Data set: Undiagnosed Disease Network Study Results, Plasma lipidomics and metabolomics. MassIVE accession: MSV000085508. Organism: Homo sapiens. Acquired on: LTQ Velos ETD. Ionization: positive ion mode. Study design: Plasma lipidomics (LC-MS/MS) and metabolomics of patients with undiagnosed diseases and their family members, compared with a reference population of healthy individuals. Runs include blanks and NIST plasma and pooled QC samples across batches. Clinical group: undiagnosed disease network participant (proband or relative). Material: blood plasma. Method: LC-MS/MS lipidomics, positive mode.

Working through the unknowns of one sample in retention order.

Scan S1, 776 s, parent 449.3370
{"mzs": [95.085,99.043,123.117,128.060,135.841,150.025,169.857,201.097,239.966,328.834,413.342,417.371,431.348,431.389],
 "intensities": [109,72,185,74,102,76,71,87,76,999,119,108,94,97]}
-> Tentative composition C26H45N2O4+. This scan alone may not settle the call.

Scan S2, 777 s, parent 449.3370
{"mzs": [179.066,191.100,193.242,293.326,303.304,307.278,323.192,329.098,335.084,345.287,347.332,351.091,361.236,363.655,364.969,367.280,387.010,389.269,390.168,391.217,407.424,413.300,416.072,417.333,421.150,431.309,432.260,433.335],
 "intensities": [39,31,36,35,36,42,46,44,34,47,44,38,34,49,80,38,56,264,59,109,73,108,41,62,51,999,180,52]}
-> Tentative composition C26H45N2O4+. This scan alone may not settle the call. Much of the strong signal is not assigned to this ion.

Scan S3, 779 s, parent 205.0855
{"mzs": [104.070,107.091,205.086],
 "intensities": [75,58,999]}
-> Tentative composition C12H13O3+. This scan alone may not settle the call.

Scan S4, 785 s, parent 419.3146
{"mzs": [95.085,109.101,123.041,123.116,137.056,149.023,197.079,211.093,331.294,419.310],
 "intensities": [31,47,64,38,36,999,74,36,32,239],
 "ion": ["","C8H13+","","","","C8H5O3+","","","","C26H43O4+ (precursor)"]}
-> Tentatively Diisononyl phthalate, CC(C)CCCCCCOC(=O)c1ccccc1C(=O)OCCCCCCC(C)C or a related isomer (C26H42O4, [M+H]+). Class: Benzene and substituted derivatives.
Ranked candidates for C26H42O4 [M+H]+: Diisononyl phthalate, CC(C)CCCCCCOC(=O)c1ccccc1C(=O)OCCCCCCC(C)C (0.61); Octyl decyl phthalate, CCCCCCCCCCOC(=O)c1ccccc1C(=O)OCCCCCCCC (0.03); Dinonyl phthalate, CCCCCCCCCOC(=O)c1ccccc1C(=O)OCCCCCCCCC (0.03); other (0.33)

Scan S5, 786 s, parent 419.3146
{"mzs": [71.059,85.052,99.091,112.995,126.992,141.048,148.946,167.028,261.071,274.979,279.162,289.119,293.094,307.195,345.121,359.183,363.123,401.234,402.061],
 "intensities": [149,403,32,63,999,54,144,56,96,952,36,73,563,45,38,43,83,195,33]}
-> Composition C26H43O4+; not identified further. This scan alone may not settle the call. Much of the strong signal is not assigned to this ion.

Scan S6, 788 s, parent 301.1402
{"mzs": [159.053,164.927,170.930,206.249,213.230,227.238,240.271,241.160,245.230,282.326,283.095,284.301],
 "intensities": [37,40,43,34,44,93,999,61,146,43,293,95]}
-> Composition C16H22NaO4+; not identified further. This ion alone may not settle the call.

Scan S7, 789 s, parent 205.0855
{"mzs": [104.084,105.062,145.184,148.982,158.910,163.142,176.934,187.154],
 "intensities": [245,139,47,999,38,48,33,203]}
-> Tentative composition C12H13O3+. This scan alone may not settle the call. Much of the strong signal is not assigned to this ion.

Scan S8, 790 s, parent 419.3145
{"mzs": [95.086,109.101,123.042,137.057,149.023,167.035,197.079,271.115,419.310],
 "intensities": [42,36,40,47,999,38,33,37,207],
 "ion": ["C7H11+","","","","C8H5O3+","","","","C26H43O4+ (precursor)"]}
-> C26H43O4+; most likely C26H42O4 as [M+H]+. No structure assigned.
Ranked candidates for C26H42O4 [M+H]+: Diisononyl phthalate, CC(C)CCCCCCOC(=O)c1ccccc1C(=O)OCCCCCCC(C)C (0.13); Dinonyl phthalate, CCCCCCCCCOC(=O)c1ccccc1C(=O)OCCCCCCCCC (0.06); Octyl decyl phthalate, CCCCCCCCCCOC(=O)c1ccccc1C(=O)OCCCCCCCC (0.06); 1-O-heptyl 2-O-(9-methyldecyl) benzene-1,2-dicarboxylate, CCCCCCCOC(=O)c1ccccc1C(=O)OCCCCCCCCC(C)C (0.04); 2-O-dodecyl 1-O-hexyl benzene-1,2-dicarboxylate, CCCCCCCCCCCCOC(=O)c1ccccc1C(=O)OCCCCCC (0.03); other (0.68)
